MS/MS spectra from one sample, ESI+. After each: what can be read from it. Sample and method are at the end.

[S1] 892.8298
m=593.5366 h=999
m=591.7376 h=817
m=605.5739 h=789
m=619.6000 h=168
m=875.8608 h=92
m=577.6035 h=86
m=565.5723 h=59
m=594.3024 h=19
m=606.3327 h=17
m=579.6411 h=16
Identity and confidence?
Tentative composition C56H110NO6+. tR 28.7 min.
Peak assignments: m/z 619.6000 C41H79O3+

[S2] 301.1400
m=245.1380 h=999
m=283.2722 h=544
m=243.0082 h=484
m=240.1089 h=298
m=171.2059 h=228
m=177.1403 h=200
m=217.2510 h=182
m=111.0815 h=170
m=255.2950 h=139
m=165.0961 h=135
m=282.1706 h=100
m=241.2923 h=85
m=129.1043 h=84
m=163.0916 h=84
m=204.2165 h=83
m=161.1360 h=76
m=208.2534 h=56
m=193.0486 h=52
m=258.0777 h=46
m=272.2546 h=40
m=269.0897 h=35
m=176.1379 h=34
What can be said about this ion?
Tentative composition C16H22NaO4+. This scan alone may not settle the call. tR 28.8 min.

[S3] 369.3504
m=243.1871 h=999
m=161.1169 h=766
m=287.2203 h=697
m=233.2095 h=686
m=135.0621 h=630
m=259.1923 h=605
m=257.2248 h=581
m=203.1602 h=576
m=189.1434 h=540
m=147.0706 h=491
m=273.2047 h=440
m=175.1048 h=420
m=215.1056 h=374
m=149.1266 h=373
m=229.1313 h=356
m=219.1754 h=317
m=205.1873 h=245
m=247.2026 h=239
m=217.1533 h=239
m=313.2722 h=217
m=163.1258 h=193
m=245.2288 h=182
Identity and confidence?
The ion is C27H45+. This scan alone may not settle the call. Much of the strong signal is not assigned to this ion. tR 28.8 min.

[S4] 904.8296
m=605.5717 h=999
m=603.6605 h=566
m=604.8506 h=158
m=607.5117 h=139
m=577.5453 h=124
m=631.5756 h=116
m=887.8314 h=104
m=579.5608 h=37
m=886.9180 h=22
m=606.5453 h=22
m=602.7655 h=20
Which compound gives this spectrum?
Tentative composition C57H110NO6+. tR 28.8 min.
Peak assignments: m/z 887.8314 C57H109NO5+•

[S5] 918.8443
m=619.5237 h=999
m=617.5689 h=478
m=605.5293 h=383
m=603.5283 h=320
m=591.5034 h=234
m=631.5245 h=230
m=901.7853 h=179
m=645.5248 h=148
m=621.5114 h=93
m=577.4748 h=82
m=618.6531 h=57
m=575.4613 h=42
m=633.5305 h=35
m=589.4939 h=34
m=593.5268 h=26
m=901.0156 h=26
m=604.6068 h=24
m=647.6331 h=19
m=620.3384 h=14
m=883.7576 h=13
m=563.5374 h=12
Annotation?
The ion is C58H112NO6+. tR 28.9 min.

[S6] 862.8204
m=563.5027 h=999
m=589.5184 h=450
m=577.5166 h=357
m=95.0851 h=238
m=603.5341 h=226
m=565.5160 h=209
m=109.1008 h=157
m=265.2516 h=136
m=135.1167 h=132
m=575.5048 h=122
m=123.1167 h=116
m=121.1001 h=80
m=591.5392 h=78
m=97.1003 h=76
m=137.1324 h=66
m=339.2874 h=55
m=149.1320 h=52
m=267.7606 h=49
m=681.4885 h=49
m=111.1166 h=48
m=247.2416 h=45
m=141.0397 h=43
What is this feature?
By mass alone: 149.1320 C11H17+, 137.1324 C10H17+, 135.1167 C10H15+, 123.1167 C9H15+, 109.1008 C8H13+, 95.0851 C7H11+. No confident formula. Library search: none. tR 28.9 min.

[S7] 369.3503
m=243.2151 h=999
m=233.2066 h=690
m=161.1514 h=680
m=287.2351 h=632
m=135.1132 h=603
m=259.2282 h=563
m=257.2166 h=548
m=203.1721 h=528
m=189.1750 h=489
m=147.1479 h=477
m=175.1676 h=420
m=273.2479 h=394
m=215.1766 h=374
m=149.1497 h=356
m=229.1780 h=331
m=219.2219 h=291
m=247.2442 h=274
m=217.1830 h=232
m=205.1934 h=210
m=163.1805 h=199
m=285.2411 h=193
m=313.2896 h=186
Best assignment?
Tentative composition C27H45+. This scan alone may not settle the call. Much of the strong signal is not assigned to this ion. tR 29.0 min.

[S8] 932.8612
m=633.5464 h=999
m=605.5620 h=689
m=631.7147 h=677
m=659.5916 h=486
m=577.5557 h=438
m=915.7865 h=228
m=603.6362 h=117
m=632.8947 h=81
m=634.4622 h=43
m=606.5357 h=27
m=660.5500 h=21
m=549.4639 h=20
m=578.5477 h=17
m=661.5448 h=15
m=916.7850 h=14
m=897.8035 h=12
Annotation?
Tentative composition C59H114NO6+. tR 29.1 min.

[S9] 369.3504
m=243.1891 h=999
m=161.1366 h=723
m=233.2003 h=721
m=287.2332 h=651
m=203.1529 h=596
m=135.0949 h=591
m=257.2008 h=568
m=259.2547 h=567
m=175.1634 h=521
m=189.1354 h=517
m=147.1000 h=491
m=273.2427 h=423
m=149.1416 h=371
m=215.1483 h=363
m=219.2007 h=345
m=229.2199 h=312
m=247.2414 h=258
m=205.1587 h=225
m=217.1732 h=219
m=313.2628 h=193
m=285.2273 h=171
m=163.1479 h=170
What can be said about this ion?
Tentative composition C27H45+. This scan alone may not settle the call. Much of the strong signal is not assigned to this ion. tR 29.2 min.

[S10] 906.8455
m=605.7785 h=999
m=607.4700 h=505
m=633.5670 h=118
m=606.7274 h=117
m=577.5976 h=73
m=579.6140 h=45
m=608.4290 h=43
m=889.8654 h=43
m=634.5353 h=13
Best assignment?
Tentative composition C57H112NO6+. This scan alone may not settle the call. tR 29.2 min.

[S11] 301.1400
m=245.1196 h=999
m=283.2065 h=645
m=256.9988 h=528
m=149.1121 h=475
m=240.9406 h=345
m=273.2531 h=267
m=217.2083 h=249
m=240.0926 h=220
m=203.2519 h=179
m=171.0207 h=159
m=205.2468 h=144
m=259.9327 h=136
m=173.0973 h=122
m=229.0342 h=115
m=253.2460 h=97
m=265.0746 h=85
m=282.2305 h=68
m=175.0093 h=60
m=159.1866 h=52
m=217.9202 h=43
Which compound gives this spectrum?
Tentative composition C16H22NaO4+. This scan alone may not settle the call. tR 29.2 min.

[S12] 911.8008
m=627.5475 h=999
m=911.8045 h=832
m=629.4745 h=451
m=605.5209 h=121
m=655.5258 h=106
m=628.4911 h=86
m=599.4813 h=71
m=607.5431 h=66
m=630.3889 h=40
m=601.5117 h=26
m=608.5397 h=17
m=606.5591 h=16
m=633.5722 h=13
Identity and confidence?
The ion is C57H108NaO6+. This scan alone may not settle the call. tR 29.2 min.

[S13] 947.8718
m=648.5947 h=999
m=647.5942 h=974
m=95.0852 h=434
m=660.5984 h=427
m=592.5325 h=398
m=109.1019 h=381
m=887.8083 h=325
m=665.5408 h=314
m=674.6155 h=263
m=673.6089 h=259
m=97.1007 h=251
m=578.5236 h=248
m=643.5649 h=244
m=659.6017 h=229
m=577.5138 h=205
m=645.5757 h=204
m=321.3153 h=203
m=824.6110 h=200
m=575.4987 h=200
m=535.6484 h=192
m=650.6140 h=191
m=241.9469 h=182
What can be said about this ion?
Tentative composition C59H115N2O6+. This scan alone may not settle the call. tR 29.3 min.

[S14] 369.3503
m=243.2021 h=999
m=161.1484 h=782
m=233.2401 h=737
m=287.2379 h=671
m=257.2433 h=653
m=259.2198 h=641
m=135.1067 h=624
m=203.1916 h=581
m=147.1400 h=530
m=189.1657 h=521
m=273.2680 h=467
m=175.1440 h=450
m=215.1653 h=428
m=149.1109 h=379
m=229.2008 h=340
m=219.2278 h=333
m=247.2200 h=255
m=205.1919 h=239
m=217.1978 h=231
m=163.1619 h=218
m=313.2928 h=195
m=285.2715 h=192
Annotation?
Tentative composition C27H45+. This scan alone may not settle the call. Much of the strong signal is not assigned to this ion. tR 29.3 min.

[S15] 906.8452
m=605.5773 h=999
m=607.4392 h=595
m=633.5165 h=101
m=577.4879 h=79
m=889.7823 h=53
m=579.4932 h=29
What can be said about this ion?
The ion is C57H112NO6+. This scan alone may not settle the call. tR 29.3 min.

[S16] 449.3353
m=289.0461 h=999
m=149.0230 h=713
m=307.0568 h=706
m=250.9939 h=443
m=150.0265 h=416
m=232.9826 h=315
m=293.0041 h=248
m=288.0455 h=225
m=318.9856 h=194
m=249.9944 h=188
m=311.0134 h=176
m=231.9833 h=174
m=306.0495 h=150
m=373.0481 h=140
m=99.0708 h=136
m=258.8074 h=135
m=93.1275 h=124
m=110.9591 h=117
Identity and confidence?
Tentative composition C26H45N2O4+. This scan alone may not settle the call. tR 29.4 min.

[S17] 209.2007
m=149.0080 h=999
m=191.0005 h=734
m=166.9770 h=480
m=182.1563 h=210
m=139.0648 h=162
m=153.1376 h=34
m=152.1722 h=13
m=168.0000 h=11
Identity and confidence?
The ion is C13H25N2+. This scan alone may not settle the call. Much of the strong signal is not assigned to this ion. tR 29.4 min.

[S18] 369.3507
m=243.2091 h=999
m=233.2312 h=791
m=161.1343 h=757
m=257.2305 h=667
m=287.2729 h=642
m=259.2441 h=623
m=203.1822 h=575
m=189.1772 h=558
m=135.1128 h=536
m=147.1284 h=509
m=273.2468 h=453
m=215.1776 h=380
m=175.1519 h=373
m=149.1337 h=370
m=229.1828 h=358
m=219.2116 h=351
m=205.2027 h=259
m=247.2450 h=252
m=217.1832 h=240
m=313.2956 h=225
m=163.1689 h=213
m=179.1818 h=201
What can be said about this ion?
The ion is C27H45+. Much of the strong signal is not assigned to this ion. tR 29.5 min.

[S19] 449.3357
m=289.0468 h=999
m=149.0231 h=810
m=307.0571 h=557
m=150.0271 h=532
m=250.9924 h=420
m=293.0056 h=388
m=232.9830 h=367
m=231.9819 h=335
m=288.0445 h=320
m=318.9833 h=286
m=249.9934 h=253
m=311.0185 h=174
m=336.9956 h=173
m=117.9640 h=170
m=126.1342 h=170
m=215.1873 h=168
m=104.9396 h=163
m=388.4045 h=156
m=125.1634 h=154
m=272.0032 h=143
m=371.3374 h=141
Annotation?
Tentative composition C26H45N2O4+. This scan alone may not settle the call. tR 29.6 min.

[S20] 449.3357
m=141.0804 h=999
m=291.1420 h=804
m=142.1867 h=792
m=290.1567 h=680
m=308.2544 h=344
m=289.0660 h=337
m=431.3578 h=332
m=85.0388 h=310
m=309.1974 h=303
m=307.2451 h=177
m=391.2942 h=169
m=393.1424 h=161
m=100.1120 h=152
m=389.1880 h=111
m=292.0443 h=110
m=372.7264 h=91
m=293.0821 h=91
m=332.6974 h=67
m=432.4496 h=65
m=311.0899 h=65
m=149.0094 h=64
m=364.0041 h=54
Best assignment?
Tentative composition C26H45N2O4+. This scan alone may not settle the call. Much of the strong signal is not assigned to this ion. tR 29.6 min.

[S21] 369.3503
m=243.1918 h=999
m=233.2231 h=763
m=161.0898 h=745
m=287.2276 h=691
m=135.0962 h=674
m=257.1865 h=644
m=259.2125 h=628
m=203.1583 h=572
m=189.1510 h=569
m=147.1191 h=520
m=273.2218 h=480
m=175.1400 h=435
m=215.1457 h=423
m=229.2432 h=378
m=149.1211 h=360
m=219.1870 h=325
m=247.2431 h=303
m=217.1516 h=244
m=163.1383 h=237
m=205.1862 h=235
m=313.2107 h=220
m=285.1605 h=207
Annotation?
The ion is C27H45+. This scan alone may not settle the call. Much of the strong signal is not assigned to this ion. tR 29.7 min.

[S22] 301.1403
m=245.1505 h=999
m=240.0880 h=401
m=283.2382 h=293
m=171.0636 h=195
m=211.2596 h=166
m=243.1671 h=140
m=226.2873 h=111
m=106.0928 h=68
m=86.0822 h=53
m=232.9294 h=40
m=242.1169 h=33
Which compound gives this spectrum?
Tentative composition C16H22NaO4+. This scan alone may not settle the call. tR 29.8 min.

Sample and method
Sample origin: Homo sapiens
Study design: Plasma lipidomics of two patient cohorts sampled before and one hour after an intervention: exercise treadmill testing or a planned myocardial infarction. Each patient serves as their own control.
Sample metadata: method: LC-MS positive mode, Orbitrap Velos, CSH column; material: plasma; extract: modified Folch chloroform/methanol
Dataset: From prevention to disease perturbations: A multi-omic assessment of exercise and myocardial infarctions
